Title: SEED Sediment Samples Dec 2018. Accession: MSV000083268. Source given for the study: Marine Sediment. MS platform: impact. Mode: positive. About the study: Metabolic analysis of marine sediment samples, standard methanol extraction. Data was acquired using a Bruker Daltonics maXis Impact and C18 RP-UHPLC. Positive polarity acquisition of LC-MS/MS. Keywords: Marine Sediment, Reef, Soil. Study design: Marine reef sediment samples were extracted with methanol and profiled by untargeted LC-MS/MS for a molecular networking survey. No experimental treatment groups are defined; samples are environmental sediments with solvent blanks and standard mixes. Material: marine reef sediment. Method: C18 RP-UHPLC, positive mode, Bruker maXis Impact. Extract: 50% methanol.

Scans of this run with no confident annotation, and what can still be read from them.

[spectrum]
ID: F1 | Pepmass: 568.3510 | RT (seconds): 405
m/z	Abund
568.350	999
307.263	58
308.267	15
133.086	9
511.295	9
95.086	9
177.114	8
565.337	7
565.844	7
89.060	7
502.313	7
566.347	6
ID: Small ions: 133.086 C6H13O3+, 89.060 C4H9O2+. Commonly read as 133.086 (polyethylene glycol unit), though other structures fit. No formula scored well. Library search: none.

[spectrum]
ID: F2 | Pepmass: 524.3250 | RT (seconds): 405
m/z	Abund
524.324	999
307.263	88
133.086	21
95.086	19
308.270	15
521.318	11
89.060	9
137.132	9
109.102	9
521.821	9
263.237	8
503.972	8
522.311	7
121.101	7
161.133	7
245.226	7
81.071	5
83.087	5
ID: Small ions: 137.132 C10H17+, 133.086 C6H13O3+, 121.101 C9H13+, 95.086 C7H11+, 89.060 C4H9O2+. Commonly read as 133.086 (polyethylene glycol unit), though other structures fit. Tentative formulas, best first: C25H50NO8S+ (62% of fragment height). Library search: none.

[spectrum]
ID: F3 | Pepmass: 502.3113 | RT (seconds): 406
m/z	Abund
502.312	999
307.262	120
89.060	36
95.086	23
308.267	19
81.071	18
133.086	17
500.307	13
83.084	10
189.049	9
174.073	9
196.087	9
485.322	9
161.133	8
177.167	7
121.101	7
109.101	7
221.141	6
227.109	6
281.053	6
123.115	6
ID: Small ions: 133.086 C6H13O3+, 121.101 C9H13+, 109.101 C8H13+, 95.086 C7H11+, 89.060 C4H9O2+. Commonly read as 89.060 (polyethylene glycol unit), though other structures fit. No formula scored well. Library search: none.

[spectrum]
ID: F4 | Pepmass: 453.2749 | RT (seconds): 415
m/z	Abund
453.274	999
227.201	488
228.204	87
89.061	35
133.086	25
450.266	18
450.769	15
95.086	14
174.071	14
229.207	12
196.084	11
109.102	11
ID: Tentatively Repaglinide, CCOc1cc(CC(=O)NC(CC(C)C)c2ccccc2N2CCCCC2)ccc1C(=O)O (C27H36N2O4, [M+H]+). This scan alone may not settle the call.
Chance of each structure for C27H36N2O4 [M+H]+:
  Repaglinide, CCOc1cc(CC(=O)NC(CC(C)C)c2ccccc2N2CCCCC2)ccc1C(=O)O: 0.56
  something else: 0.44
Peak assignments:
  227.201: C14H27O2+
  453.274: C27H37N2O4+ precursor

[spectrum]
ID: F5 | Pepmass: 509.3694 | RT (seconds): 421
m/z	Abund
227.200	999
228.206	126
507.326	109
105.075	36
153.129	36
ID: Ion formula probably C26H53O9+. This scan alone may not settle the call.
Chance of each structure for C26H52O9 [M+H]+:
  CCCCCCCCCCCC(=O)OCCOCCOCCOCCOCCOCCOCCO: 0.29
  something else: 0.71
Peak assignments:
  227.200: C14H27O2+

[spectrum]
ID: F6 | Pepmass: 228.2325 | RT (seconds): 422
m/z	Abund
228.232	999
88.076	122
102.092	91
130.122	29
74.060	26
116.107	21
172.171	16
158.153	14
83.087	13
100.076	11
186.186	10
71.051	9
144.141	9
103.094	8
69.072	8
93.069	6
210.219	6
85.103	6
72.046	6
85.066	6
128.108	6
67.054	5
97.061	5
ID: Likely Tetradecanamide, CCCCCCCCCCCCCC(N)=O or a close isomer (C14H29NO, [M+H]+). Class: Fatty Acyls. This scan alone may not settle the call.
Chance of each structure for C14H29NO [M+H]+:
  Tetradecanamide, CCCCCCCCCCCCCC(N)=O: 0.87
  something else: 0.13
Peak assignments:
  67.054: C5H7+
  74.060: C3H8NO+
  85.066: C5H9O+
  88.076: C4H10NO+
  93.069: C7H9+
  100.076: C5H10NO+
  102.092: C5H12NO+
  116.107: C6H14NO+
  130.122: C7H16NO+ (loss of C7H14)
  158.153: C9H20NO+ (loss of C5H10)
  228.232: C14H30NO+ precursor

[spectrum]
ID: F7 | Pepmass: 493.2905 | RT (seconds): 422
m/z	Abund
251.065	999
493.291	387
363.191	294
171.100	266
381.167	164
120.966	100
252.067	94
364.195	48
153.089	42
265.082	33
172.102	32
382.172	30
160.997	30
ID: C22H47NaO8P+; most likely C22H47O8P as [M+Na]+. No structure assigned.
Peak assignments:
  153.089: C7H14NaO2+
  171.100: C7H16NaO3+
  251.065: C7H17NaO6P+
  363.191: C15H33NaO6P+
  493.291: C22H47NaO8P+ precursor

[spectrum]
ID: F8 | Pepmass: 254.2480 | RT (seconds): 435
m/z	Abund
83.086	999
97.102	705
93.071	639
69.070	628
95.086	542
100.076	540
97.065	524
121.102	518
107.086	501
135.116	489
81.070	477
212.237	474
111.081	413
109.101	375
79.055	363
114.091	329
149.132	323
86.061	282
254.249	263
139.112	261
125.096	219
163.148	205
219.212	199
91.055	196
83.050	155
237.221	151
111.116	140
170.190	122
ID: C16H32NO+; most likely C16H31NO as [M+H]+. No structure assigned. Class: Fatty Acyls.
Peak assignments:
  69.070: C5H9+
  79.055: C6H7+
  81.070: C6H9+
  83.050: C5H7O+
  83.086: C6H11+
  86.061: C4H8NO+
  91.055: C7H7+
  93.071: C7H9+
  95.086: C7H11+
  97.065: C6H9O+
  97.102: C7H13+
  100.076: C5H10NO+
  107.086: C8H11+
  109.101: C8H13+
  111.081: C7H11O+
  111.116: C8H15+
  114.091: C6H12NO+
  121.102: C9H13+
  125.096: C8H13O+
  135.116: C10H15+
  139.112: C9H15O+
  170.190: C11H24N+ (loss of C5H8O)
  212.237: C14H30N+ (loss of C2H2O)
  237.221: C16H29O+ (loss of NH3)
  254.249: C16H32NO+ precursor

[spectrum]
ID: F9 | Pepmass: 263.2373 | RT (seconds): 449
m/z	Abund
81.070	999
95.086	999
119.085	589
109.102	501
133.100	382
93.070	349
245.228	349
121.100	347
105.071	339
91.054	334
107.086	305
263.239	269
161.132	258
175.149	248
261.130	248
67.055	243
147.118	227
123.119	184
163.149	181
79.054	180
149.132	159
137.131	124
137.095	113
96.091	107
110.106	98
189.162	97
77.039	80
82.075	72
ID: Ion formula C18H31O+; adduct and structure open.
Peak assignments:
  67.055: C5H7+
  77.039: C6H5+
  79.054: C6H7+
  81.070: C6H9+
  91.054: C7H7+
  93.070: C7H9+
  95.086: C7H11+
  107.086: C8H11+
  109.102: C8H13+
  119.085: C9H11+
  133.100: C10H13+
  149.132: C11H17+
  161.132: C12H17+
  163.149: C12H19+
  175.149: C13H19+ (loss of C5H12O)
  263.239: C18H31O+ precursor

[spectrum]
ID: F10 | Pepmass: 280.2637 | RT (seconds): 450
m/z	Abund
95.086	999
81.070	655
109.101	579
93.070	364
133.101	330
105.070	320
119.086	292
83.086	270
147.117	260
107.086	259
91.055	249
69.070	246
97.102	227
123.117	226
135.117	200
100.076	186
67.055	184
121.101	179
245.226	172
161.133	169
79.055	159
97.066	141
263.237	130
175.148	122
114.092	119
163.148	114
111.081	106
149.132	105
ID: A weak lead: FA 18:2 amide, C18H33NO, [M+H]+.
Peak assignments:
  67.055: C5H7+
  69.070: C5H9+
  79.055: C6H7+
  81.070: C6H9+
  83.086: C6H11+
  91.055: C7H7+
  93.070: C7H9+
  95.086: C7H11+
  97.102: C7H13+
  100.076: C5H10NO+
  105.070: C8H9+
  107.086: C8H11+
  109.101: C8H13+
  111.081: C7H11O+
  114.092: C6H12NO+
  119.086: C9H11+
  121.101: C9H13+
  123.117: C9H15+
  133.101: C10H13+
  135.117: C10H15+
  147.117: C11H15+
  149.132: C11H17+
  163.148: C12H19+
  245.226: C18H29+ (loss of H2O + NH3)
  263.237: C18H31O+ (loss of NH3)

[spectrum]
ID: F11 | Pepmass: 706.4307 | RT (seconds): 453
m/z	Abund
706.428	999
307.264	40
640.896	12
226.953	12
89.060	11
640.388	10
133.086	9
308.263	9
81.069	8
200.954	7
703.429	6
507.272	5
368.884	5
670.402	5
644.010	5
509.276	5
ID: Small ions: 133.086 C6H13O3+, 89.060 C4H9O2+. Commonly read as 133.086 (polyethylene glycol unit), 89.060 (polyethylene glycol unit), though other structures fit. No formula scored well. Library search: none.

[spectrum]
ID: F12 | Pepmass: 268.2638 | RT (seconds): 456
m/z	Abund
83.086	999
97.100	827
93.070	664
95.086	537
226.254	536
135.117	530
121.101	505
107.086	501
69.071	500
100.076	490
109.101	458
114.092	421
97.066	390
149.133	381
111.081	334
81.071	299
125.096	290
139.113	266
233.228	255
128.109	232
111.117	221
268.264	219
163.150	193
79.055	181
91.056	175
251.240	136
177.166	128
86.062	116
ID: Ion formula C17H34NO+; adduct and structure open. This scan alone may not settle the call.
Peak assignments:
  69.071: C5H9+
  79.055: C6H7+
  93.070: C7H9+
  95.086: C7H11+
  97.100: C7H13+
  100.076: C5H10NO+
  107.086: C8H11+
  109.101: C8H13+
  111.081: C7H11O+
  111.117: C8H15+
  114.092: C6H12NO+
  121.101: C9H13+
  125.096: C8H13O+
  135.117: C10H15+
  268.264: C17H34NO+ precursor

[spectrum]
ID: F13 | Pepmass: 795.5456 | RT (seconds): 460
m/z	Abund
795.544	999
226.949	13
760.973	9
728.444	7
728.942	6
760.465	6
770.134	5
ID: Ion formula probably C39H80NaO14+. Another ion of the same compound would help confirm this.

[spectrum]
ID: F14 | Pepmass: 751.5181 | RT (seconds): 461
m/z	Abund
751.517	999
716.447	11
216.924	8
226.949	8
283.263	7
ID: Ion formula C37H76NaO13+; adduct and structure open. Another ion of the same compound would help confirm this.

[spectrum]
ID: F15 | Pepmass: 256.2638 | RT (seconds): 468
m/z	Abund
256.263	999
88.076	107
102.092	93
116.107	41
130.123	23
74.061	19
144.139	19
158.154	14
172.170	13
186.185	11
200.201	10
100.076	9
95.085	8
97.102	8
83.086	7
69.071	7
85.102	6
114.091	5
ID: Likely Palmitamide, CCCCCCCCCCCCCCCC(N)=O or a close isomer (C16H33NO, [M+H]+). Class: Fatty Acyls.
Chance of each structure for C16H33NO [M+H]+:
  Palmitamide, CCCCCCCCCCCCCCCC(N)=O: 0.76
  something else: 0.24
Peak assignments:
  74.061: C3H8NO+
  83.086: C6H11+
  88.076: C4H10NO+
  95.085: C7H11+
  97.102: C7H13+
  100.076: C5H10NO+
  102.092: C5H12NO+
  114.091: C6H12NO+
  116.107: C6H14NO+
  130.123: C7H16NO+
  144.139: C8H18NO+
  158.154: C9H20NO+ (loss of C7H14)
  172.170: C10H22NO+ (loss of C6H12)
  186.185: C11H24NO+ (loss of C5H10)
  200.201: C12H26NO+ (loss of C4H8)
  256.263: C16H34NO+ precursor

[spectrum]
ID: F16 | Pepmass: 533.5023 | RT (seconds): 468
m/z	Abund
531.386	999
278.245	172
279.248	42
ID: Ion formula probably C32H66N2NaO2+. Much of the strong signal is not assigned to this ion.

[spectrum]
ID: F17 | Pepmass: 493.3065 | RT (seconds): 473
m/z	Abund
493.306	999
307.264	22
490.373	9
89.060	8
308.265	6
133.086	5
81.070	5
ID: Ion formula probably C30H41N2O4+. This scan alone may not settle the call.

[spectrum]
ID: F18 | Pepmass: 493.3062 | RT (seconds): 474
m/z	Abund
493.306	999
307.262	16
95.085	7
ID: Ion formula probably C30H41N2O4+.
Peak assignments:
  95.085: C7H11+
  307.262: C20H35O2+
  493.306: C30H41N2O4+ precursor

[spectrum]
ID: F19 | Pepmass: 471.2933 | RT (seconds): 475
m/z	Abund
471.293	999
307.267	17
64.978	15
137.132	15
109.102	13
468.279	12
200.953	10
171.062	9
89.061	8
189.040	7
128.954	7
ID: Ion formula probably C25H43O8+. This scan alone may not settle the call.
